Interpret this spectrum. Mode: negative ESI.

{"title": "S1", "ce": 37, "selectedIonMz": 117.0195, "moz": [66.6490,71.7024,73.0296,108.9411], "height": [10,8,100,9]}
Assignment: C4H5O4-; most likely C4H6O4 as [M-H]-. No structure assigned. A better scan would help confirm this. (p = 0.76). Observed at 2669 s.
Chance of each structure for C4H6O4 [M-H]-: 4-hydroxyoxetane-2-carboxylic acid, O=C(O)C1CC(O)O1 (0.14); CC(O)C(=O)C(=O)O (0.04); 2-hydroxy-3-methyloxirane-2-carboxylic acid, CC1OC1(O)C(=O)O (0.03); not listed (0.79)
Annotated peaks: 73.0296 = C3H5O2- loss of CO2

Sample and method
Organism or sample type: Mus musculus
Instrument: Thermo Q Exactive Plus Orbitrap
Material: primary hepatocytes
Time: 60 min after glutamine
Treatment: 5 mM glutamine resupply after glutamine-free medium
Genotype: wild type
Sample: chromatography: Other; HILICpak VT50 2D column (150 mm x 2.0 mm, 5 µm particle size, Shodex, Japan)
Title: GLS2KO vs WT mouse hepatocytes
